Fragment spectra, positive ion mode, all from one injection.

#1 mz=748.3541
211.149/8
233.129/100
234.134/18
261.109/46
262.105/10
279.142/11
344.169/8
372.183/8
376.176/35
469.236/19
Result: Not annotated. RT = 5.4 min

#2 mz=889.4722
217.129/8 (C8H17N4O3+)
229.150/22
245.124/9
286.170/8 (C8H24N5O6+)
360.185/8
383.222/100
384.225/20
627.340/44
628.343/15
889.471/42 (C46H65N8O10+ (precursor))
Result: [M+H]+ of C46H64N8O10; a weak lead is CCC(C)C(NC(=O)C1CCCN1C(=O)CNC(=O)C1CCCN1C(=O)C(Cc1ccccc1)NC(=O)C1CCCN1C(=O)C(Cc1ccc(O)cc1)NC(=O)C(N)C(C)C)C(=O)O or something close to it. Class: Carboxylic acids and derivatives. RT = 4.9 min.
Ranked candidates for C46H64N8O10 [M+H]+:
  CCC(C)C(NC(=O)C1CCCN1C(=O)CNC(=O)C1CCCN1C(=O)C(Cc1ccccc1)NC(=O)C1CCCN1C(=O)C(Cc1ccc(O)cc1)NC(=O)C(N)C(C)C)C(=O)O 0.38
  something else 0.62

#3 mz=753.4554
169.136/9
201.126/18 (C14H17O+)
212.107/39 (C14H14NO+)
229.158/53 (C16H21O+)
244.133/100
245.136/14
314.213/11 (C9H28N7O5+)
411.266/10
440.256/67
441.258/13
Result: Ion C35H61N8O10+, likely [M+H]+ of C35H60N8O10; structure open. Class: Polypeptides. RT = 3.8 min

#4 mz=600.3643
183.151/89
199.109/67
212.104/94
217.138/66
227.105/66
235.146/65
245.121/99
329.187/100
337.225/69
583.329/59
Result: Not annotated. RT = 5.1 min

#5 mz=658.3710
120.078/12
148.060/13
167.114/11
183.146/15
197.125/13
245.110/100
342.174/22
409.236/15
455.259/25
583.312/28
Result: No annotation. RT = 5.6 min

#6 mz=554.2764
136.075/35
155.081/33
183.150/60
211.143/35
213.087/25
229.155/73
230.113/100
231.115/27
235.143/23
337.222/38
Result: Not annotated. RT = 4.7 min

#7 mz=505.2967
86.096/4
136.074/24 (C8H10NO+)
183.150/6 (C10H19N2O+)
229.154/100 (C11H21N2O3+)
230.156/12
249.159/14 (C14H21N2O2+)
Result: [M+H]+ of C26H40N4O6; a weak lead is CCC(C)C(NC(=O)C1CCCN1C(=O)C(NC(=O)C(N)Cc1ccc(O)cc1)C(C)CC)C(=O)O or something close to it. Class: Polypeptides. RT = 4.0 min.
Ranked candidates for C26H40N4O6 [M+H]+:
  CCC(C)C(NC(=O)C1CCCN1C(=O)C(NC(=O)C(N)Cc1ccc(O)cc1)C(C)CC)C(=O)O 0.38
  CCC(C)C(NC(=O)C1CCCN1C(=O)C(CC(C)C)NC(=O)C(N)Cc1ccc(O)cc1)C(=O)O (in silico) 0.03
  CCC(C)C(NC(=O)C(N)Cc1ccc(O)cc1)C(=O)N1CCCC1C(=O)NC(CC(C)C)C(=O)O (in silico) 0.03
  something else 0.56

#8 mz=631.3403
127.090/27
155.082/65
183.153/100
211.147/72 (C16H19+)
233.153/15 (C15H21O2+)
284.156/24 (C8H22N5O6+)
302.151/13
330.211/83 (C14H28N5O4+)
331.219/14 (C16H31N2O5+)
399.214/14
Result: Ion C31H47N6O8+, likely [M+H]+ of C31H46N6O8; structure open. Class: Polypeptides. A better scan would help confirm this. RT = 4.1 min

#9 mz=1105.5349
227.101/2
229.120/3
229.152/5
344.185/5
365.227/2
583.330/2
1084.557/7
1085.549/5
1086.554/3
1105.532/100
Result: Unknown. RT = 6.0 min

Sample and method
Sample origin: Staphylococcus aureus
Acquired on: impact
Medium: CA-MHB
Method: positive polarity, MS2
Strain: LAC
Time: 1.5 h
Title: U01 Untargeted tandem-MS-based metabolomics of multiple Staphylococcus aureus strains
